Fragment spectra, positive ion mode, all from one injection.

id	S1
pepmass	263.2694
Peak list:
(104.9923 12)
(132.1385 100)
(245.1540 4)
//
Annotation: Ion formula probably C14H35N2O2+. Confidence 0.74. tR 21.1 min.
Annotated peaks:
132.1385 C7H18NO+

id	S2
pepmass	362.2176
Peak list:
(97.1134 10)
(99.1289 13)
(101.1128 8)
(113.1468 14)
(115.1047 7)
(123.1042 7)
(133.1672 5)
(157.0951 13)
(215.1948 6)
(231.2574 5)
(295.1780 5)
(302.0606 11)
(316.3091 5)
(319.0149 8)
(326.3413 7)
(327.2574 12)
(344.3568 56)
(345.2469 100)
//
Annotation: The ion is C17H32NO7+. A better scan would help confirm this. tR 21.1 min.

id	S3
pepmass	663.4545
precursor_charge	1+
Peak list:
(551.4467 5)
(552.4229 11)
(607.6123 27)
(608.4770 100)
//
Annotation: The ion is C42H64O4P+. A better scan would help confirm this. tR 21.1 min.

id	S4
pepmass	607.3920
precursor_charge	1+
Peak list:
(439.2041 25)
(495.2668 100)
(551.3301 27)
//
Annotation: C38H56O4P+; most likely C38H55O4P as [M+H]+. No structure assigned. Class: Organic phosphoric acids and derivatives. Confidence 0.88. tR 21.2 min.
Possible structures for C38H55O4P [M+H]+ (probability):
CC(C)(C)c1ccc(OP(=O)(Oc2ccc(C(C)(C)C)cc2C(C)(C)C)Oc2ccc(C(C)(C)C)cc2C(C)(C)C)cc1 (in silico) (0.16)
(2-tert-butylphenyl) bis(2,4-ditert-butylphenyl) phosphate, CC(C)(C)c1ccc(OP(=O)(Oc2ccccc2C(C)(C)C)Oc2ccc(C(C)(C)C)cc2C(C)(C)C)c(C(C)(C)C)c1 (0.04)
not listed (0.80)
Annotated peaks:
439.2041 C26H32O4P+
495.2668 C30H40O4P+
551.3301 C34H48O4P+ (C4H8 lost)

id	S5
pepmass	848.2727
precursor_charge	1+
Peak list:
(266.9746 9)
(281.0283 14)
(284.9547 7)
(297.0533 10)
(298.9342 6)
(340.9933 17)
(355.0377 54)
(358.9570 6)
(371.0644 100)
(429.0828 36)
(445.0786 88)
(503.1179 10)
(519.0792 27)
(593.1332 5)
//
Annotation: Likely siloxane background ion. A better scan would help confirm this. Confidence 0.93. tR 21.2 min.

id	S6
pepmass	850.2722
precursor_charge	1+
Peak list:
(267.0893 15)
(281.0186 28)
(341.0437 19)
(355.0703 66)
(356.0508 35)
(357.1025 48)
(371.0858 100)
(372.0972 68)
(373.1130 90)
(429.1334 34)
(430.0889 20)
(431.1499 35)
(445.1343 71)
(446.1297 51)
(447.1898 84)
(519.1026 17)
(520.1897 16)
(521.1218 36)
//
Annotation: Likely siloxane background ion. A better scan would help confirm this. Confidence 0.93. tR 21.3 min.

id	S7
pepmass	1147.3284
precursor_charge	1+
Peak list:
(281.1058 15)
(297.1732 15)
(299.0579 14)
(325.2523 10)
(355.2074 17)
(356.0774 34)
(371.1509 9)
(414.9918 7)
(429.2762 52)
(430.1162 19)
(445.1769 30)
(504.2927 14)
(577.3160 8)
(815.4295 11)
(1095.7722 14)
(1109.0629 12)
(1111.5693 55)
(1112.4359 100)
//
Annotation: Ion formula probably C54H60NaO26+. tR 21.4 min.

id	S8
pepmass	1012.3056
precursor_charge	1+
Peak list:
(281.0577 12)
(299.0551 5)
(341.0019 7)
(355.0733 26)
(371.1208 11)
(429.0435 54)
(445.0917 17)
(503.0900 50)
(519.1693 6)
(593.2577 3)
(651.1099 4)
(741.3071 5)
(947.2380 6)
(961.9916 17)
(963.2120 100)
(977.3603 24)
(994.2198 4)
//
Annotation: Likely siloxane background ion. A better scan would help confirm this. Confidence 0.93. tR 21.5 min.

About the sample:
Mass spectrometer: LTQ Velos ETD
Sample: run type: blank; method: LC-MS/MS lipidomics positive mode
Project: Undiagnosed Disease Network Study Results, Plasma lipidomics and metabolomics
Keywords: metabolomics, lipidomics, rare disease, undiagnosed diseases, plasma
